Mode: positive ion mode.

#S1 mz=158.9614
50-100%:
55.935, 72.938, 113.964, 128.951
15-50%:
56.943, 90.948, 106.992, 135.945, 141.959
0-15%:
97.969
Reads as inorganic or metal-containing ion. tR 15 s.

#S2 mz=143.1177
50-100%:
102.092 [C5H12NO+]
15-50%:
87.068
0-15%:
55.055 [C4H7+], 62.024, 69.071 [C5H9+], 72.081 [C4H10N+], 81.070 [C6H9+], 83.086 [C6H11+], 98.060 [C5H8NO+], 103.095
Best ion formula, uncertain: C7H15N2O+. tR 2 s.

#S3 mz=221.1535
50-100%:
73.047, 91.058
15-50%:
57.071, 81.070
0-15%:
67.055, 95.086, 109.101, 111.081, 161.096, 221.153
The ion is C14H21O2+. Much of the strong signal is not assigned to this ion. tR 9 s.

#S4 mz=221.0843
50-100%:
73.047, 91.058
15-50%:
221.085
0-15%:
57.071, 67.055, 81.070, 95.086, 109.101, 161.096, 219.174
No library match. Formula: undetermined. Low-mass fragments fit 109.101 C8H13+, 95.086 C7H11+, 81.070 C6H9+. tR 3 s.

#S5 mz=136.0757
50-100%:
91.055 [C7H7+]
15-50%:
67.055 [C5H7+], 79.055 [C6H7+], 81.070 [C6H9+], 93.070 [C7H9+], 95.086, 107.049 [C7H7O+], 107.086, 109.065 [C7H9O+], 136.076 [C8H10NO+ (precursor)]
The ion is C8H10NO+. This scan alone may not settle the call. tR 4 s.

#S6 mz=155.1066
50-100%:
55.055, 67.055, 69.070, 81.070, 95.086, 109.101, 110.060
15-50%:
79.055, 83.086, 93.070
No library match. Formula: undetermined. Neutral losses: CH2O2 to 109.101, C2H4O2 to 95.086. Low-mass fragments fit 110.060 C6H8NO+, 109.101 C8H13+, 95.086 C7H11+, 93.070 C7H9+, 83.086 C6H11+, 81.070 C6H9+, 79.055 C6H7+. tR 3 s.

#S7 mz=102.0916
50-100%:
87.068, 102.092 [C5H12NO+ (precursor)]
15-50%:
72.045 [C3H6NO+]
0-15%:
55.055 [C4H7+], 58.066 [C3H8N+], 59.050 [C3H7O+], 60.045 [C2H6NO+], 83.050, 85.029, 88.072
Best ion formula, uncertain: C5H12NO+. tR 1 s.

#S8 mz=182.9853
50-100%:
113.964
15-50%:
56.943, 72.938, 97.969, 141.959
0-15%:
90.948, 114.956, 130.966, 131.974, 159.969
Reads as inorganic or metal-containing ion. tR 14 s.

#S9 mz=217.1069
50-100%:
111.044 [C6H7O2+], 155.070 [C8H11O3+], 173.081 [C8H13O4+], 199.014, 217.107 [C10H17O5+ (precursor)]
15-50%:
55.055 [C4H7+], 81.070 [C6H9+], 83.050 [C5H7O+], 105.070 [C8H9+], 119.086 [C9H11+]
The ion is C10H17O5+. tR 5 s.

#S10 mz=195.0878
50-100%:
195.088 [C8H11N4O2+ (precursor)]
15-50%:
57.071 [C4H9+], 81.070 [C6H9+], 95.086, 138.066 [C6H8N3O+]
0-15%:
67.055 [C5H7+], 79.055 [C6H7+], 93.070, 107.086, 109.101
Best ion formula, uncertain: C8H11N4O2+. tR 4 s.

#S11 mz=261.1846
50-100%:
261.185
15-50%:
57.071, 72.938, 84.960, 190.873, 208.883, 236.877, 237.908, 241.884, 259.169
Best ion formula, uncertain: C17H25O2+. Much of the strong signal is not assigned to this ion. tR 14 s.

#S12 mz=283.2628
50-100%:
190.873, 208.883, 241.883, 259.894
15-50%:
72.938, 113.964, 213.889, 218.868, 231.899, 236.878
Reads as inorganic or metal-containing ion. tR 13 s.

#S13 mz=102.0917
50-100%:
87.068, 102.092 [C5H12NO+ (precursor)]
15-50%:
55.055 [C4H7+], 72.045 [C3H6NO+]
0-15%:
58.066 [C3H8N+], 59.050 [C3H7O+], 60.045 [C2H6NO+], 83.050, 85.029, 100.040
Best ion formula, uncertain: C5H12NO+. tR 12 s.

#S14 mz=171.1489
50-100%:
72.045 [C3H6NO+], 89.071 [C3H9N2O+], 92.050 [C6H6N+], 93.058 [C6H7N+•], 171.149 [C9H19N2O+ (precursor)]
15-50%:
55.055 [C4H7+], 69.070 [C5H9+], 83.086 [C6H11+]
0-15%:
95.086 [C7H11+], 156.093
Likely formula C9H18N2O ([M+H]+, ion C9H19N2O+). tR 1 s.
Possible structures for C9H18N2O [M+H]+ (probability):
  16% 3-Cyclohexyl-1,1-dimethylurea, CN(C)C(=O)NC1CCCCC1
  84% not listed

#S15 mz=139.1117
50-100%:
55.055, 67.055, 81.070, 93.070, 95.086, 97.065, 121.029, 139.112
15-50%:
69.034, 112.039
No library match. Formula: undetermined. Neutral losses: C3H6 to 97.065, C2H6O to 93.070. Low-mass fragments fit 97.065 C6H9O+, 95.086 C7H11+, 93.070 C7H9+, 81.070 C6H9+, 69.034 C4H5O+, 67.055 C5H7+. tR 3 s.

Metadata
Organism or sample type: Mus musculus
Acquired on: Q Exactive
Study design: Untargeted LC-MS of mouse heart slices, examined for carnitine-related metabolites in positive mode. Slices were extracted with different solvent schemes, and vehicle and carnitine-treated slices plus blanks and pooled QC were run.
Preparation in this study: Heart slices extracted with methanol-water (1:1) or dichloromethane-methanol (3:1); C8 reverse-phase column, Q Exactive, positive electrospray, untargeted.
Run type: standard
Method: C8 column, positive mode, Q Exactive
Project: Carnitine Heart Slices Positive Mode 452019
